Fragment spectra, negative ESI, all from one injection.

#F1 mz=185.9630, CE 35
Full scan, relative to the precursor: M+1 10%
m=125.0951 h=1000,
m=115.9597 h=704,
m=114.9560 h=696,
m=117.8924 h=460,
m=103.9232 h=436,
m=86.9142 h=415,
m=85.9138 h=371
Likely inorganic or metal-containing ion. This scan alone may not settle the call. Eluted at 0.8 min.

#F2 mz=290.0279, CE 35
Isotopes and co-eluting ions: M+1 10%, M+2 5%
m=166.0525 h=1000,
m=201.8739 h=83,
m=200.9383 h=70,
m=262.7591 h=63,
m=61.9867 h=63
Formula candidates: C13H13BrN3- (score 0.53, explains 49%). The first would be C13H14BrN3 as [M-H]-. Eluted at 0.5 min.

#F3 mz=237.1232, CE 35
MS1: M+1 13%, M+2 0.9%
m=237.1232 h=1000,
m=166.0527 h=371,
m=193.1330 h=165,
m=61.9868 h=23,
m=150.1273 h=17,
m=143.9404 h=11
Tentative composition C12H17N2O3-. Eluted at 0.6 min.

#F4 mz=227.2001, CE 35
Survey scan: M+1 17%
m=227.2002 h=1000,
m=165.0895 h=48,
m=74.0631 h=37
Tentative composition C14H27O2-. This scan alone may not settle the call. Eluted at 0.4 min.

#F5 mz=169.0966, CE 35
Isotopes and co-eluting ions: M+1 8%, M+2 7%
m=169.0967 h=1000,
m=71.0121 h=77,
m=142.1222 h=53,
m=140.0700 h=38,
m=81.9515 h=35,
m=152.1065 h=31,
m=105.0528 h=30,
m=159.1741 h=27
The ion is C8H13N2O2-. This scan alone may not settle the call. Eluted at 0.6 min.

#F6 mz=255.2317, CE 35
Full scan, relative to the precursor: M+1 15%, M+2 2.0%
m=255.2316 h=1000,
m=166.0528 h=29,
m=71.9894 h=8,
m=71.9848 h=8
Tentative composition C16H31O2-. Eluted at 0.1 min.

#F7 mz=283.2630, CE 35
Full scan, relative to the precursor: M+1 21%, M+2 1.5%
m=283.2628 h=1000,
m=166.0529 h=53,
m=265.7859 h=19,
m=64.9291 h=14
Tentative composition C18H35O2-. Eluted at 0.3 min.

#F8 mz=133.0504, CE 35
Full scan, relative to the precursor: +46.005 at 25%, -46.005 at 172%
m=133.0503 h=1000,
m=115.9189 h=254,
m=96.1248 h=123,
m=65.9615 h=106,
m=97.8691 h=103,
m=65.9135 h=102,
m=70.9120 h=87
Tentative composition C5H9O4-. Eluted at 0.1 min.

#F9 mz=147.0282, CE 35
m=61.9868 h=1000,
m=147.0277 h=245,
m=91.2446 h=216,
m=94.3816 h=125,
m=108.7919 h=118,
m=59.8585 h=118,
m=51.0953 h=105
Tentative composition C5H7O5-. This scan alone may not settle the call. Much of the strong signal is not assigned to this ion. The spectrum may be mixed. Eluted at 0.7 min.

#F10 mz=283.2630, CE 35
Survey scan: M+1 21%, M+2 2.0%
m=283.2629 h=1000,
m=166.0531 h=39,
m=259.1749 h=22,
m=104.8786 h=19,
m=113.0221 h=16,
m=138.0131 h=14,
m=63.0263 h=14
Tentative composition C18H35O2-. Eluted at 0.7 min.

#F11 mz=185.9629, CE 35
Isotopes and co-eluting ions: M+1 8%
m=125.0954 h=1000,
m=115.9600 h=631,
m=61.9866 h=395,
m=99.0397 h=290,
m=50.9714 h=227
Likely inorganic or metal-containing ion. This scan alone may not settle the call. Eluted at 0.4 min.

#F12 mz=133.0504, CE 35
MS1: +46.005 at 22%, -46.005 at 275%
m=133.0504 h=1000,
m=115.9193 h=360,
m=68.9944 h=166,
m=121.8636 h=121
Tentative composition C5H9O4-. Eluted at 0.5 min.

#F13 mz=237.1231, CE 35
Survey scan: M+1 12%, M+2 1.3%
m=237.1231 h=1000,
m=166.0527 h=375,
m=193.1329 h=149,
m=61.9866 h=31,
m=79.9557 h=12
Tentative composition C12H17N2O3-. This scan alone may not settle the call. Eluted at 0.2 min.

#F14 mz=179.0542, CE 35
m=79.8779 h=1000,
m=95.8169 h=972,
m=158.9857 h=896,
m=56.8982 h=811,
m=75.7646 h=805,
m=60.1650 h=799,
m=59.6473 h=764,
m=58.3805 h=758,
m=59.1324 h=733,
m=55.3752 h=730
Tentative composition C6H11O6-. This ion alone may not settle the call. Much of the strong signal is not assigned to this ion. The spectrum may be mixed. Eluted at 0.2 min.

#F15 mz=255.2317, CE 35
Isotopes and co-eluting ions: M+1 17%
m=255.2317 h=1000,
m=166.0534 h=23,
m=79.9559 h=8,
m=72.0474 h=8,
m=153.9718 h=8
The ion is C16H31O2-. Eluted at 0.5 min.

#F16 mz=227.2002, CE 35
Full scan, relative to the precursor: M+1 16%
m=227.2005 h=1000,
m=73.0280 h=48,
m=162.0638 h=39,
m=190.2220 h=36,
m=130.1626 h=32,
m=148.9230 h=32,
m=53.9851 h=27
Tentative composition C14H27O2-. Eluted at 0.8 min.

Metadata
Organism: Mus musculus
Acquired on: Thermo Q Exactive Orbitrap
Preparation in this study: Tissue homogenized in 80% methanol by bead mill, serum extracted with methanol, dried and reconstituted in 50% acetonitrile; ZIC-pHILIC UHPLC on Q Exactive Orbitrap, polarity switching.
Health: diabetic pregnancy (hyperglycemic)
Time: embryonic day 15
Material: maternal serum
Genotype: Akita diabetic dam
Treatment: 13C-glucose infusion of dam for 3 hours
Project: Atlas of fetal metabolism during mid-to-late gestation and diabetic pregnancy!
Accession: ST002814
